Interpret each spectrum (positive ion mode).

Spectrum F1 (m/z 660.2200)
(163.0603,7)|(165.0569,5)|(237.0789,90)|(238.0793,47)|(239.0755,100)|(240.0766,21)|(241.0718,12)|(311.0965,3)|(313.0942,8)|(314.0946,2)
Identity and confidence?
Tentative formulas, best first: C30H39NNaO14+ 0.12. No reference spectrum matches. tR 16.3 min.

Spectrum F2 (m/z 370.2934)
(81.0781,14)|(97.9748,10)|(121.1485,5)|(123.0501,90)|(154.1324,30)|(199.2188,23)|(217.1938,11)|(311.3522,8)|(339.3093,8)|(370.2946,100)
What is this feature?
Ion formula C21H40NO4+; adduct and structure open. A better scan would help confirm this. Much of the strong signal is not assigned to this ion. tR 16.4 min.

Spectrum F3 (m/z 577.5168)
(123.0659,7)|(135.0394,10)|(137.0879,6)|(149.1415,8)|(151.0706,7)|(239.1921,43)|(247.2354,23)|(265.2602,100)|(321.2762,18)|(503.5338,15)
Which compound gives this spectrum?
Ion formula C37H69O4+; adduct and structure open. A better scan would help confirm this. tR 16.5 min.

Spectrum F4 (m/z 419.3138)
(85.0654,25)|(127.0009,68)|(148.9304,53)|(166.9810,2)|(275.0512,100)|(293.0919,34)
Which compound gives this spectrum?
Best ion formula, uncertain: C26H43O4+. A better scan would help confirm this. Much of the strong signal is not assigned to this ion. tR 16.6 min.

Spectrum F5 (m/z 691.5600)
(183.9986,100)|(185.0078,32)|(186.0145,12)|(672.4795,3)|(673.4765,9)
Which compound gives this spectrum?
Likely inorganic or metal-containing ion. A better scan would help confirm this. Estimated probability 0.78. tR 16.9 min.

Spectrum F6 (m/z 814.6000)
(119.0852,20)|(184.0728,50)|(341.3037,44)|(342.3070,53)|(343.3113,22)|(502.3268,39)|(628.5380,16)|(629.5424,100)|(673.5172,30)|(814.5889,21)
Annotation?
Fragments with one fitting formula: 119.0852 C9H11+. No formula scored well. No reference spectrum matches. tR 17.3 min.

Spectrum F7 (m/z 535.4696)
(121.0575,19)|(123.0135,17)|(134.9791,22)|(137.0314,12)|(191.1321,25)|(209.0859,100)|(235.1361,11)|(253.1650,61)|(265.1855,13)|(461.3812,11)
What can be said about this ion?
Ion formula C34H63O4+; adduct and structure open. A better scan would help confirm this. Much of the strong signal is not assigned to this ion. tR 17.7 min.

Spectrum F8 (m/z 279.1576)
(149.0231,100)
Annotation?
C16H23O4+; most likely C16H22O4 as [M+H]+. No structure assigned. Class: Benzene and substituted derivatives. Estimated probability 0.77. tR 17.7 min.
Chance of each structure for C16H22O4 [M+H]+: 27% Dibutyl phthalate, CCCCOC(=O)c1ccccc1C(=O)OCCCC | 7% Diisobutyl phthalate, CC(C)COC(=O)c1ccccc1C(=O)OCC(C)C | 5% Octyl hydrogen phthalate, CCCCCCCCOC(=O)c1ccccc1C(=O)O | 61% other

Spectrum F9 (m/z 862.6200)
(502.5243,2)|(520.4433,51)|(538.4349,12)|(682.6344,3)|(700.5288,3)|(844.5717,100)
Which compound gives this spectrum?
Ion formula C46H88NO13+; adduct and structure open. A better scan would help confirm this. Much of the strong signal is not assigned to this ion. tR 18.0 min.

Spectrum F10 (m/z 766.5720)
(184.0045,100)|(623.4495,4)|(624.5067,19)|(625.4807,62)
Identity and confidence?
Best ion formula, uncertain: C44H81NO7P+. A better scan would help confirm this. tR 18.4 min.

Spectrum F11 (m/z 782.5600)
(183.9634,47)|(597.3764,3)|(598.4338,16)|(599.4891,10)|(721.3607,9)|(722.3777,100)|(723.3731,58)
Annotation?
Best ion formula, uncertain: C42H82NNaO8P+. A better scan would help confirm this. Much of the strong signal is not assigned to this ion. tR 18.7 min.

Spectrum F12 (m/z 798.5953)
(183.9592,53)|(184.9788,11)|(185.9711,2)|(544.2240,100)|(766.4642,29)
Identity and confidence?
Best ion formula, uncertain: C45H85NO8P+. A better scan would help confirm this. Much of the strong signal is not assigned to this ion. tR 19.0 min.

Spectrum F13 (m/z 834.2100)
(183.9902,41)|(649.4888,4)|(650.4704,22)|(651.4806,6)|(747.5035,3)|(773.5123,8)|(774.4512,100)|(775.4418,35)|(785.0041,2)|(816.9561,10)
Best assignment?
Likely siloxane background ion. A better scan would help confirm this. Estimated probability 0.90. tR 19.7 min.

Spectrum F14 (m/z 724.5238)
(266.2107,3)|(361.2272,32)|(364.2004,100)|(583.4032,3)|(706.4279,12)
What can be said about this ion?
Best ion formula, uncertain: C41H75NO7P+. A better scan would help confirm this. Estimated probability 0.70. tR 19.8 min.

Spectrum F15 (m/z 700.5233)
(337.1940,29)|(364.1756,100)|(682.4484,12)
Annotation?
Best ion formula, uncertain: C39H75NO7P+. tR 20.2 min.

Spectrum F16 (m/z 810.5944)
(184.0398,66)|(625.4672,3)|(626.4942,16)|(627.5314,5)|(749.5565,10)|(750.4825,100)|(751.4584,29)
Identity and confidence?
Best ion formula, uncertain: C46H85NO8P+. Much of the strong signal is not assigned to this ion. tR 20.6 min.

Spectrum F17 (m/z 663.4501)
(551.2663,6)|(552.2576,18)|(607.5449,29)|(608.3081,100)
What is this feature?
Ion formula C42H64O4P+; adduct and structure open. A better scan would help confirm this. Much of the strong signal is not assigned to this ion. tR 20.7 min.

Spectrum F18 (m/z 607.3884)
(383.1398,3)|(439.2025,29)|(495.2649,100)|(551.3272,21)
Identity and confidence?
Neutral losses: C4H8 to 551.3272. Fragments: 551.3272 C34H48O4P+, 495.2649 C30H40O4P+, 439.2025 C26H32O4P+. C38H56O4P+; most likely C38H55O4P as [M+H]+. No structure assigned. Class: Organic phosphoric acids and derivatives. Estimated probability 0.88. tR 20.9 min.
Chance of each structure for C38H55O4P [M+H]+: 16% CC(C)(C)c1ccc(OP(=O)(Oc2ccc(C(C)(C)C)cc2C(C)(C)C)Oc2ccc(C(C)(C)C)cc2C(C)(C)C)cc1 (in silico) | 4% (2-tert-butylphenyl) bis(2,4-ditert-butylphenyl) phosphate, CC(C)(C)c1ccc(OP(=O)(Oc2ccccc2C(C)(C)C)Oc2ccc(C(C)(C)C)cc2C(C)(C)C)c(C(C)(C)C)c1 | 80% other

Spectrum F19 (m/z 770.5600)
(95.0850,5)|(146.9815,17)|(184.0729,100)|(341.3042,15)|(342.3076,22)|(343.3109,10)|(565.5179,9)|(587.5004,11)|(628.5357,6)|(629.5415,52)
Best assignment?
Neutral losses: C2H8NO4P to 629.5415. Fragments with one fitting formula: 95.0850 C7H11+. No formula scored well. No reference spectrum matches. tR 20.9 min.

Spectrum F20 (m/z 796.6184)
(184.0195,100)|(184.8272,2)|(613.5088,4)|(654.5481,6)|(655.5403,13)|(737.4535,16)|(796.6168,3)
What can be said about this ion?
Best ion formula, uncertain: C46H87NO7P+. Much of the strong signal is not assigned to this ion. tR 20.9 min.

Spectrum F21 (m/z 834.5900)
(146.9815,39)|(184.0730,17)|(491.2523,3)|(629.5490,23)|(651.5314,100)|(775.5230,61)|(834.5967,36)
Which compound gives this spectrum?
Best ion formula, uncertain: C46H86NNaO8P+. Estimated probability 0.59. tR 21.2 min.

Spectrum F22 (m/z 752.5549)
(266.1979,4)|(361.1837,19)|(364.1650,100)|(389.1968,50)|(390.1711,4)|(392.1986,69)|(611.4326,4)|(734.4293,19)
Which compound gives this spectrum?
Tentatively the lipid PE 38:3 (C43H80NO8P, [M+H-H2O]+). A better scan would help confirm this. Estimated probability 0.67. tR 21.3 min.

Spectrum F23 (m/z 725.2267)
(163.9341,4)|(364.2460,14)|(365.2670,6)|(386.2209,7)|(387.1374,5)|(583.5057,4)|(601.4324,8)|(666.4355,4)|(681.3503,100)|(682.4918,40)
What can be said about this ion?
Best ion formula, uncertain: C33H41O18+. A better scan would help confirm this. Much of the strong signal is not assigned to this ion. tR 21.4 min.

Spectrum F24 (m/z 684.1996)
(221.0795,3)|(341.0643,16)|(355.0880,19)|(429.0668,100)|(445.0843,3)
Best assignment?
Likely siloxane background ion. A better scan would help confirm this. Estimated probability 0.93. tR 21.5 min.

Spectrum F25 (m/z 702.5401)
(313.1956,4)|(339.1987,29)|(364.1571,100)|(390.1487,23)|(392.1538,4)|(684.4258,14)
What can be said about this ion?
Ion formula C39H77NO7P+; adduct and structure open. A better scan would help confirm this. tR 21.5 min.

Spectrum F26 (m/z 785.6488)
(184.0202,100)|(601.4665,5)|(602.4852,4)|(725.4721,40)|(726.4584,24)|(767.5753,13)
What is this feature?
Best ion formula, uncertain: C45H90N2O6P+. A better scan would help confirm this. tR 21.7 min.

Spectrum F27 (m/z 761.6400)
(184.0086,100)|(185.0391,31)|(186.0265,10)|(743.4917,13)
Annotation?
Best ion formula, uncertain: C43H88N2O6P+. What was isolated is the M+2 isotope of that ion. tR 21.9 min.

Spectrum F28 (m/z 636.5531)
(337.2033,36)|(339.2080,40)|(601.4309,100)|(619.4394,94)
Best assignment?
Ion formula C39H74NO5+; adduct and structure open. A better scan would help confirm this. Much of the strong signal is not assigned to this ion. tR 22.2 min.

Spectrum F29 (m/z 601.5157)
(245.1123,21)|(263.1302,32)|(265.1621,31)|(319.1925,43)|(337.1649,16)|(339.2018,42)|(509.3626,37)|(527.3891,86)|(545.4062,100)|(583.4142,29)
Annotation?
Best ion formula, uncertain: C39H69O4+. A better scan would help confirm this. Much of the strong signal is not assigned to this ion. tR 22.2 min.

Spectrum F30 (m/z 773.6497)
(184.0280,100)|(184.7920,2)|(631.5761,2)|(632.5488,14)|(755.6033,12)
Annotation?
Tentatively the lipid SM 39:1;O2 (C44H89N2O6P, [M+H]+). Estimated probability 0.53. tR 22.4 min.

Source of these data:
Organism or sample type: Homo sapiens
Instrument: LTQ Velos ETD
Method: LC-MS/MS lipidomics, positive mode
Material: blood plasma
Clinical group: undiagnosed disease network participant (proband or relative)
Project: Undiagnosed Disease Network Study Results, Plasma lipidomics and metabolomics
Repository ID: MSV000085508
